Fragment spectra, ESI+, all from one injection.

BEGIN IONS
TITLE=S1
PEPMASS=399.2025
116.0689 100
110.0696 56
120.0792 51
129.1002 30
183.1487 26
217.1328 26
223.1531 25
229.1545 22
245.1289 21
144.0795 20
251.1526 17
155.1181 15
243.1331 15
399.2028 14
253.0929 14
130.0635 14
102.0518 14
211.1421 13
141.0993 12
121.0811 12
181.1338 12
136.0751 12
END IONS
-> By mass alone: 155.1181 C8H15N2O+, 116.0689 C5H10NO2+. Ranked ion formulas (unconfirmed): C21H27N4O4+ 0.11. It comes off at 319 s.

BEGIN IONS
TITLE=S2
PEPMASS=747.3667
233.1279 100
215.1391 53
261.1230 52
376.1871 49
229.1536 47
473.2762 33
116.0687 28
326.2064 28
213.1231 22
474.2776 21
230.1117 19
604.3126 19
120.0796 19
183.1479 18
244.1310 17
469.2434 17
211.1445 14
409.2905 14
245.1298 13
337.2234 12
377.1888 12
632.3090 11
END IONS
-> Likely formula C39H50N6O9 ([M+H]+, ion C39H51N6O9+). Likely class: Polypeptides. A better scan would help confirm this. Estimated probability 0.88. It comes off at 374 s.
Assigned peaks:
  245.1298 = C19H17+
  244.1310 = C15H18NO2+
  230.1117 = C9H16N3O4+
  229.1536 = C11H21N2O3+
  183.1479 = C10H19N2O+
  120.0796 = C8H10N+
  116.0687 = C5H10NO2+

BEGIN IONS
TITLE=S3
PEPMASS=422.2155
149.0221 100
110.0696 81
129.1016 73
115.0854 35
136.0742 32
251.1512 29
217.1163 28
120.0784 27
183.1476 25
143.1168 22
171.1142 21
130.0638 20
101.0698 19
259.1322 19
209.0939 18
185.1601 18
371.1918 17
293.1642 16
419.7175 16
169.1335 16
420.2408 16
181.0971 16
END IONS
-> By mass alone: 115.0854 C5H11N2O+, 101.0698 C4H9N2O+. It comes off at 226 s.

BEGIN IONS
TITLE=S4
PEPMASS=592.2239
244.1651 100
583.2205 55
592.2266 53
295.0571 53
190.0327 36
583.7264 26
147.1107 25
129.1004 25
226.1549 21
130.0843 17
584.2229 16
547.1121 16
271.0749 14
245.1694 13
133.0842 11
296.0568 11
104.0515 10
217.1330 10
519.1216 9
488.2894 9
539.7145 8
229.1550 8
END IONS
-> No confident match or formula. It comes off at 449 s.

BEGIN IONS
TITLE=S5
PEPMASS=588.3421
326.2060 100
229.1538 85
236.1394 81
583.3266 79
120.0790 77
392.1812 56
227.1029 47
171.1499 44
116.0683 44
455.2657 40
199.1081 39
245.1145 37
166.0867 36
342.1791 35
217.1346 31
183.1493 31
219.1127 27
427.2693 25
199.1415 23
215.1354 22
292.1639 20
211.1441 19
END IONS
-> By mass alone: 116.0683 C5H10NO2+. It comes off at 384 s.

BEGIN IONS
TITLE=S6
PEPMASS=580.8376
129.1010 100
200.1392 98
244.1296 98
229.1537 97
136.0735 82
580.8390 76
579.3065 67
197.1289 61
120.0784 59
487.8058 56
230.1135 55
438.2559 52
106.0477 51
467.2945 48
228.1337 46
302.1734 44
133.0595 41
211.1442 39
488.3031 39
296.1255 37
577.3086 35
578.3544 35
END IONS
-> By mass alone: 106.0477 C3H8NO3+. It comes off at 297 s.

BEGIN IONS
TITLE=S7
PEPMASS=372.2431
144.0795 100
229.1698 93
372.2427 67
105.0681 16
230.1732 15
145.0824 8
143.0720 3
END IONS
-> Tentative composition C25H30N3+. Estimated probability 0.80. It comes off at 485 s.
Assigned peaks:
  372.2427 = C25H30N3+ precursor
  229.1698 = C15H21N2+
  144.0795 = C10H10N+
  105.0681 = C8H9+

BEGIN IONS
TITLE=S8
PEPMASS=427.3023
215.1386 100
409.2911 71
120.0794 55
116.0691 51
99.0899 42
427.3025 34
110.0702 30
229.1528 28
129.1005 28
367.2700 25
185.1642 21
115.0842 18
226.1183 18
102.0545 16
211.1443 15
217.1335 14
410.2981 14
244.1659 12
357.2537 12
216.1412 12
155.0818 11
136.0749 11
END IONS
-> Likely leupeptin, CC(=O)NC(CC(C)C)C(=O)NC(CC(C)C)C(=O)NC(C=O)CCCNC(=N)N or a close isomer (C20H38N6O4, [M+H]+). Likely class: Carboxylic acids and derivatives. A better scan would help confirm this. Estimated probability 0.74. It comes off at 323 s.
Structure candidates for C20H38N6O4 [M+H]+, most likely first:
  21% leupeptin, CC(=O)NC(CC(C)C)C(=O)NC(CC(C)C)C(=O)NC(C=O)CCCNC(=N)N
  3% Acetyl-leucyl-isoleucyl-argininal, CCC(C)C(NC(=O)C(CC(C)C)NC(C)=O)C(=O)NC(C=O)CCCNC(=N)N
  76% none of these
Assigned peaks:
  427.3025 = C20H39N6O4+ precursor
  409.2911 = C20H37N6O3+ (loss of H2O)
  367.2700 = C19H35N4O3+ (loss of CH4N2O)
  357.2537 = C16H33N6O3+ (loss of C4H6O)
  244.1659 = C11H22N3O3+
  229.1528 = C11H21N2O3+
  217.1335 = C13H17N2O+
  185.1642 = C10H21N2O+
  155.0818 = C7H11N2O2+
  136.0749 = C8H10NO+
  129.1005 = C6H13N2O+
  120.0794 = C8H10N+
  116.0691 = C5H10NO2+
  110.0702 = C5H8N3+
  102.0545 = C4H8NO2+
  99.0899 = C5H11N2+

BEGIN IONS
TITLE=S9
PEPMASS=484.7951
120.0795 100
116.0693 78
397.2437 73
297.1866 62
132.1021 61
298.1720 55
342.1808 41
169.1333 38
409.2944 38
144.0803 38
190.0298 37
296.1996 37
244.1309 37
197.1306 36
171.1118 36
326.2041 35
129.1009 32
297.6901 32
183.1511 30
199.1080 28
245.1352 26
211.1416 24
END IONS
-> By mass alone: 132.1021 C6H14NO2+, 116.0693 C5H10NO2+. It comes off at 396 s.

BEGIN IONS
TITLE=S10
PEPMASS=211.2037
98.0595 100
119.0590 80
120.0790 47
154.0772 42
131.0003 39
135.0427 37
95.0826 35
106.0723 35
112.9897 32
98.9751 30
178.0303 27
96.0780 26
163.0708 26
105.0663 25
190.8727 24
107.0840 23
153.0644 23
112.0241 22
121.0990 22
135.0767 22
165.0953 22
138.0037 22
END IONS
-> Unassigned. It comes off at 685 s.

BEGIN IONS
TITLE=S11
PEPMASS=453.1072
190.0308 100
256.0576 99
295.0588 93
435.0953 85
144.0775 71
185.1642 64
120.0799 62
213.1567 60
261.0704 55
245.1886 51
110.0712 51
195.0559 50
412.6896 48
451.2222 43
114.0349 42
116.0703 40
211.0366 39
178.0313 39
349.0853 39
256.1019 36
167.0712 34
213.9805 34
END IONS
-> Losses from the precursor: H2O to 435.0953. By mass alone: 116.0703 C5H10NO2+. Ranked ion formulas (unconfirmed): C18H21N4O8S+ 0.10. It comes off at 423 s.

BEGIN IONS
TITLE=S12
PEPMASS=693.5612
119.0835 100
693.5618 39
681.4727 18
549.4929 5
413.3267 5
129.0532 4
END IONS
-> Ranked ion formulas (unconfirmed): C42H77O7+ 0.29. It comes off at 851 s.

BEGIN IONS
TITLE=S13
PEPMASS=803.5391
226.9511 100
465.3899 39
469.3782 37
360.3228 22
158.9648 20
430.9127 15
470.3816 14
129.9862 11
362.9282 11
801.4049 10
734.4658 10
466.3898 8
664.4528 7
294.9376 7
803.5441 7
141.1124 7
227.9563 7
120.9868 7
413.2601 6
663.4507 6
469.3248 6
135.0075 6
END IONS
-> Composition C48H76NaO8+; not identified further. A better scan would help confirm this. Much of the strong signal is not assigned to this ion. It comes off at 858 s.

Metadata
Organism: Xenorhabdus
Acquired on: impact
Preparation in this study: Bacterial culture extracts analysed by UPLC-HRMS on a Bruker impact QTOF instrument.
Title: Xenorhabdus Photorhabdus GoetheUni
Keywords: Xenorhabdus, Photorhabus
